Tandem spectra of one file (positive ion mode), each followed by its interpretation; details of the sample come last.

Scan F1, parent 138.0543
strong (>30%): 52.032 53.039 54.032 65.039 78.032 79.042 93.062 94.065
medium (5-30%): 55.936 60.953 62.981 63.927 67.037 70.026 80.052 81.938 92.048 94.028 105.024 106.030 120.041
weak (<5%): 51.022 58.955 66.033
Ion formula C7H8NO2+; adduct and structure open. Likely class: Pyridines and derivatives. This scan alone may not settle the call. Estimated probability 0.98. It comes off at 3.3 min.
Fragment ions: 51.022 C4H3+ (loss of C3H5NO2); 53.039 C4H5+ (loss of C3H3NO2); 65.039 C5H5+ (loss of C2H3NO2); 78.032 C5H4N+ (loss of C2H4O2); 94.028 C5H4NO+ (loss of C2H4O); 94.065 C6H8N+ (loss of CO2); 106.030 C6H4NO+ (loss of CH4O)

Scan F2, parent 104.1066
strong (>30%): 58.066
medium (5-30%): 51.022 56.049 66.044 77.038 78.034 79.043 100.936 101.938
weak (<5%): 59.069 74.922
Ion formula C5H14NO+; adduct and structure open. Likely class: Organonitrogen compounds. This scan alone may not settle the call. Estimated probability 0.98. It comes off at 3.3 min.
Fragment ions: 56.049 C3H6N+ (loss of C2H8O); 58.066 C3H8N+ (loss of C2H6O)

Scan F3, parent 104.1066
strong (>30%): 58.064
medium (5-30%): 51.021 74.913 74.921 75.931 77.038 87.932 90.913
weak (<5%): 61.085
Ion formula C5H14NO+; adduct and structure open. This scan alone may not settle the call. Estimated probability 0.98. It comes off at 3.3 min.
Fragment ions: 58.064 C3H8N+ (loss of C2H6O)

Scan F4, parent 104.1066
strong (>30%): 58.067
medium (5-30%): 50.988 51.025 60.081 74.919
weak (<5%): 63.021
Ion formula C5H14NO+; adduct and structure open. This scan alone may not settle the call. Much of the strong signal is not assigned to this ion. It comes off at 3.5 min.

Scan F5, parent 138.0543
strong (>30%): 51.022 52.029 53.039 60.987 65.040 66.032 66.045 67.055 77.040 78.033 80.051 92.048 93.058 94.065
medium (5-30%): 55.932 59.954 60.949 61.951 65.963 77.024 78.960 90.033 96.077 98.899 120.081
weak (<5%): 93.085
Ion formula C7H8NO2+; adduct and structure open. This scan alone may not settle the call. It comes off at 3.2 min.

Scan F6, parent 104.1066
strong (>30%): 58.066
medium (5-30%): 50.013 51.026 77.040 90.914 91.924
Ion formula C5H14NO+; adduct and structure open. This scan alone may not settle the call. Estimated probability 0.98. It comes off at 3.4 min.
Fragment ions: 58.066 C3H8N+ (loss of C2H6O)

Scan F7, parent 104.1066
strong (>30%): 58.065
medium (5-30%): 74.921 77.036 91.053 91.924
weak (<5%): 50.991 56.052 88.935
[M]+ of C5H14NO, probably Choline, C[N+](C)(C)CCO. Likely class: Organonitrogen compounds. This scan alone may not settle the call. Estimated probability 0.84. It comes off at 3.3 min.
Fragment ions: 58.065 C3H8N+ dimethyliminium
Possible structures for C5H14NO [M]+ (probability): Choline, C[N+](C)(C)CCO (84%); something else (16%)

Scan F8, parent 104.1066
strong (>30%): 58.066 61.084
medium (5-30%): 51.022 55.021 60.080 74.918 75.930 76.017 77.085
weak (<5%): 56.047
Ion formula C5H14NO+; adduct and structure open. Much of the strong signal is not assigned to this ion. It comes off at 3.1 min.

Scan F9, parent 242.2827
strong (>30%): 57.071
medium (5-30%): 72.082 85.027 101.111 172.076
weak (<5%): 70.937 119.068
Ion formula C16H36N+; adduct and structure open. Likely class: Organonitrogen compounds. This scan alone may not settle the call. Estimated probability 0.98. It comes off at 3.5 min.
Fragment ions: 57.071 C4H9+ (loss of C12H27N)

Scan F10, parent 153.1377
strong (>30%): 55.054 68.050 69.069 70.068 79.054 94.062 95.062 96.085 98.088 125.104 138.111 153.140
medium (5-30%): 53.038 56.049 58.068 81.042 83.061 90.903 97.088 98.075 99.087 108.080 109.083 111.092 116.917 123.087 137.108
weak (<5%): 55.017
Ion formula C9H17N2+; adduct and structure open. Much of the strong signal is not assigned to this ion. It comes off at 3.4 min.

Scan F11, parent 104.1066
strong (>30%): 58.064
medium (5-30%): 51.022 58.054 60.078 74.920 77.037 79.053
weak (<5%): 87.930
Ion formula C5H14NO+; adduct and structure open. Likely class: Organonitrogen compounds. This scan alone may not settle the call. Estimated probability 0.98. It comes off at 3.1 min.
Fragment ions: 58.064 C3H8N+ (loss of C2H6O)

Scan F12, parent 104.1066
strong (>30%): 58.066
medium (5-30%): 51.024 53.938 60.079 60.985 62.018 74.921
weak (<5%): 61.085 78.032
Ion formula C5H14NO+; adduct and structure open. This scan alone may not settle the call. Estimated probability 0.98. It comes off at 3.3 min.
Fragment ions: 58.066 C3H8N+ (loss of C2H6O)

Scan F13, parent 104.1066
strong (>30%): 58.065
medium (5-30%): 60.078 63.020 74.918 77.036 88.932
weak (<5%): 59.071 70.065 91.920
Ion formula C5H14NO+; adduct and structure open. Likely class: Organonitrogen compounds. This scan alone may not settle the call. Estimated probability 0.98. It comes off at 3.4 min.
Fragment ions: 58.065 C3H8N+ (loss of C2H6O)

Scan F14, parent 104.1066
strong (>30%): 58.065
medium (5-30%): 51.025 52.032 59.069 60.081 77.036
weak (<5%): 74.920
Ion formula C5H14NO+; adduct and structure open. This scan alone may not settle the call. Estimated probability 0.98. It comes off at 3.5 min.
Fragment ions: 58.065 C3H8N+ (loss of C2H6O); 60.081 C3H10N+ (loss of C2H4O)

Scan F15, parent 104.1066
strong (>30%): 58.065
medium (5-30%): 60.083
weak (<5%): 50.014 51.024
[M]+ of C5H14NO, probably Choline, C[N+](C)(C)CCO. Likely class: Organonitrogen compounds. Estimated probability 0.90. It comes off at 3.4 min.
Fragment ions: 58.065 C3H8N+ dimethyliminium
Possible structures for C5H14NO [M]+ (probability): Choline, C[N+](C)(C)CCO (90%); something else (10%)

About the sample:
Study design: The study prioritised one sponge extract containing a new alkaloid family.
This injection: run type: standard; method: UPLC-QTOF MS/MS, Agilent 6545
Study: Marine Specimens Lab
